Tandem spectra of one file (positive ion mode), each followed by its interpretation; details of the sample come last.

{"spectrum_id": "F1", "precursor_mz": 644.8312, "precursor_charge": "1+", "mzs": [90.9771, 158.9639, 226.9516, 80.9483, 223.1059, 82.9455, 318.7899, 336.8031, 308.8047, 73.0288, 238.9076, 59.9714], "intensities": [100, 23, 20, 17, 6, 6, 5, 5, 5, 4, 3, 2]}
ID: Likely inorganic or metal-containing ion. Confidence 0.80. It comes off at 13.6 min.

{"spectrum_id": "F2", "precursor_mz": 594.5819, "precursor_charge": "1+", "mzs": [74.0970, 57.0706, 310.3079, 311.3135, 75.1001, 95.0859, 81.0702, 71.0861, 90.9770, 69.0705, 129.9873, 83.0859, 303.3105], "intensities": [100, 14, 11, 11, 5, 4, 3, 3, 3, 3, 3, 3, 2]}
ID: Formula candidates: C38H76NO3+ 0.65. Top candidate: [M+H]+ of C38H75NO3. Assuming C38H76NO3+: fragments: 74.0970 C4H12N+, 57.0706 C4H9+. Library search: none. It comes off at 13.5 min.

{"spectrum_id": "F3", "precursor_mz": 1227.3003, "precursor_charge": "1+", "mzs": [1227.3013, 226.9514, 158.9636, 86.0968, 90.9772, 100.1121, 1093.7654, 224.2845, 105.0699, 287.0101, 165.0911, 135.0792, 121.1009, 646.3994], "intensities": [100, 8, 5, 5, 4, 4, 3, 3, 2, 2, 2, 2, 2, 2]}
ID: Fragments with one fitting formula: 105.0699 C8H9+, 100.1121 C6H14N+, 86.0968 C5H12N+. Possible markers: 86.0968 (leucine or isoleucine immonium). No formula scored well. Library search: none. It comes off at 13.5 min.

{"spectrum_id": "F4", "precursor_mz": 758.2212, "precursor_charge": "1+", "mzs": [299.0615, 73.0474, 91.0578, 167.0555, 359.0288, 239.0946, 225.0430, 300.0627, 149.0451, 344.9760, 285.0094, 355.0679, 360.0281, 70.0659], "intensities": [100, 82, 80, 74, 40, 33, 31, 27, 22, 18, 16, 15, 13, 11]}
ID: Fragments with one fitting formula: 149.0451 C5H9O5+. No formula scored well. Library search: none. It comes off at 13.8 min.

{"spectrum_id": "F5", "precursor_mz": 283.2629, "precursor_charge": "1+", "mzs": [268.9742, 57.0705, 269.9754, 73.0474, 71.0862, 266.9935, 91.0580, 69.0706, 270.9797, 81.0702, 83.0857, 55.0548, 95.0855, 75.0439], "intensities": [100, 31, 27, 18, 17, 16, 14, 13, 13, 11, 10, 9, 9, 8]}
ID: Ion formula C18H35O2+; adduct and structure open. Much of the strong signal is not assigned to this ion. It comes off at 14.4 min.

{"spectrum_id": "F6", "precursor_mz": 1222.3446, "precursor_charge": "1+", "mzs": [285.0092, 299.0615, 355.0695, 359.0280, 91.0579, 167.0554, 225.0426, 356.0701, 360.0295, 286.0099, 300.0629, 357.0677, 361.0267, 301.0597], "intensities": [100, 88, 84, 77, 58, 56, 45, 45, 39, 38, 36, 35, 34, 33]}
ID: Likely siloxane background ion. Confidence 0.95. It comes off at 13.5 min.

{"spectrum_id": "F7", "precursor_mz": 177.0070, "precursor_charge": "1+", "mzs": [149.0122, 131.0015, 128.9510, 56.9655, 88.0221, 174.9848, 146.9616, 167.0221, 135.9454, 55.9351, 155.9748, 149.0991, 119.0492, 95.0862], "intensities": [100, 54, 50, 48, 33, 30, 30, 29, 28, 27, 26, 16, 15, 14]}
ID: Losses from the precursor: CO to 149.0122, CH2O2 to 131.0015. No formula scored well. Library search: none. It comes off at 14.3 min.

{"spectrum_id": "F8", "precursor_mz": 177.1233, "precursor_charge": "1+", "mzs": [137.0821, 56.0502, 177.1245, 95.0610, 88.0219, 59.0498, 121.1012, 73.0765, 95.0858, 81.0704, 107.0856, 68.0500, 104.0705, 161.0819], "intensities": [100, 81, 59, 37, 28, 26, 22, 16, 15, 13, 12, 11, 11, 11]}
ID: Fragments with one fitting formula: 104.0705 C4H10NO2+, 95.0858 C7H11+, 73.0765 C3H9N2+. No formula scored well. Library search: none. It comes off at 15.8 min.

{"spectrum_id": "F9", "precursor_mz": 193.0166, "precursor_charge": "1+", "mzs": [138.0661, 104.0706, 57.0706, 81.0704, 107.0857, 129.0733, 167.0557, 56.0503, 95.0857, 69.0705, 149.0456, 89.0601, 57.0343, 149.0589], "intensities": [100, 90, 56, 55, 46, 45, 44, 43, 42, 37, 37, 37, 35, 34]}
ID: Fragments with one fitting formula: 89.0601 C4H9O2+. Possible markers: 89.0601 (polyethylene glycol unit). No formula scored well. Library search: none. It comes off at 15.8 min.

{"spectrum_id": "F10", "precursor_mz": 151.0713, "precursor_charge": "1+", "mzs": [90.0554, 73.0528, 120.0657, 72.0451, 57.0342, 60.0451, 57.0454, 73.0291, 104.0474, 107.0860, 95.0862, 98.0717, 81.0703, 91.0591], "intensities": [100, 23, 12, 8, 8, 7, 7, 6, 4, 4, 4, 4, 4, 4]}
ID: Tentative composition C4H11N2O4+. Confidence 0.80. It comes off at 15.7 min.
Peak assignments: 57.0342 C3H5O+ loss of CH6N2O3; 57.0454 C2H5N2+ loss of C2H6O4; 60.0451 C2H6NO+ loss of C2H5NO3; 72.0451 C3H6NO+ loss of CH5NO3; 73.0291 C3H5O2+ loss of CH6N2O2; 90.0554 C3H8NO2+ loss of CH3NO2

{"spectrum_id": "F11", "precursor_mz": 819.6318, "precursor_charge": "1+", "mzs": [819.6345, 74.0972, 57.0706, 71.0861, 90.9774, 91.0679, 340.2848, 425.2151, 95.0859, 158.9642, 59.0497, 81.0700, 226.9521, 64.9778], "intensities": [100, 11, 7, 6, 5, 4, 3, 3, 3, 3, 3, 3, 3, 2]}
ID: Fragments with one fitting formula: 95.0859 C7H11+, 81.0700 C6H9+. No formula scored well. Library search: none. It comes off at 13.6 min.

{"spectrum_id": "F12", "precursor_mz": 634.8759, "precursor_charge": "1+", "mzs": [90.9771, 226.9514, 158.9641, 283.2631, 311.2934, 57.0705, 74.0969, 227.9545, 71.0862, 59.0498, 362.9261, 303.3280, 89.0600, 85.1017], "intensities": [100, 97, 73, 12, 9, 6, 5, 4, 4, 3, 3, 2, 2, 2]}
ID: Likely inorganic or metal-containing ion. Confidence 0.80. It comes off at 13.6 min.

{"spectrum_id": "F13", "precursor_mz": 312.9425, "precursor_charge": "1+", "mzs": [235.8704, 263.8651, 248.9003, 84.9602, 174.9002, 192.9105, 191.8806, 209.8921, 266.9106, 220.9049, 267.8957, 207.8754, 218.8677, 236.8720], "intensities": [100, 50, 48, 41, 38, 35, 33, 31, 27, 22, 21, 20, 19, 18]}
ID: Likely inorganic or metal-containing ion. Confidence 0.80. It comes off at 13.7 min.

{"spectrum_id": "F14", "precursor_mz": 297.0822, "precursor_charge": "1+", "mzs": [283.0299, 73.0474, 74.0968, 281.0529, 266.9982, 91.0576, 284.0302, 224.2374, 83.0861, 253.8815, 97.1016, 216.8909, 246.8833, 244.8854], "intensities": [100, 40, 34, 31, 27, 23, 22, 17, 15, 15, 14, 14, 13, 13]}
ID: Fragments with one fitting formula: 74.0968 C4H12N+. No formula scored well. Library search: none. It comes off at 14.4 min.

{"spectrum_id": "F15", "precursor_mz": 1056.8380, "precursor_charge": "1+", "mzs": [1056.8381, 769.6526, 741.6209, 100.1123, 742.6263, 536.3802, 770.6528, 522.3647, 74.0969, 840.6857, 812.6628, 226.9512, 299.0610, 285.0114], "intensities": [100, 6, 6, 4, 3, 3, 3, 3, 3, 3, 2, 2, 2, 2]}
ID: Fragments with one fitting formula: 100.1123 C6H14N+, 74.0969 C4H12N+. No formula scored well. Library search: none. It comes off at 13.5 min.

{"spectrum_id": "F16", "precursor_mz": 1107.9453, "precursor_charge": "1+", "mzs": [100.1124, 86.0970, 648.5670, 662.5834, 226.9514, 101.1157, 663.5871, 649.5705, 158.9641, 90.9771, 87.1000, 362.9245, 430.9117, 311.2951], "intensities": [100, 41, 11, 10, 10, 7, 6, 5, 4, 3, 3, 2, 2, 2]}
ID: Fragments with one fitting formula: 100.1124 C6H14N+, 86.0970 C5H12N+. Possible markers: 86.0970 (leucine or isoleucine immonium). No formula scored well. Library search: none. It comes off at 13.5 min.

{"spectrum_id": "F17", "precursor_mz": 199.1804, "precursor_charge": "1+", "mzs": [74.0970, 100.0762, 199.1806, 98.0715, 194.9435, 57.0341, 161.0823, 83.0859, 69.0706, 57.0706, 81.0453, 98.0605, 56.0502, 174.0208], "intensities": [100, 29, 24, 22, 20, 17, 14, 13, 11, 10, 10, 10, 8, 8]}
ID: Tentative composition C11H23N2O+. Confidence 0.60. It comes off at 15.2 min.
Peak assignments: 56.0502 C3H6N+; 57.0341 C3H5O+; 57.0706 C4H9+; 69.0706 C5H9+; 74.0970 C4H12N+; 81.0453 C4H5N2+; 83.0859 C6H11+; 98.0605 C5H8NO+; 100.0762 C5H10NO+ loss of C6H13N; 199.1806 precursor
Candidates for C11H22N2O [M+H]+, with the chance of each: 3-cyclohexyl-1,1-diethylurea, CCN(CC)C(=O)NC1CCCCC1 (0.21); not listed (0.79)

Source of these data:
Source given for the study: environmental samples
Acquired on: Q Exactive HF
Preparation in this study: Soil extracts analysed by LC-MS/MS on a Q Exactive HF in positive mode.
Method: positive mode LC-MS/MS, Q Exactive HF
Setting: forest
Material: forest soil
Data set: Tuebingen Forest Soil Meta-Metabolome
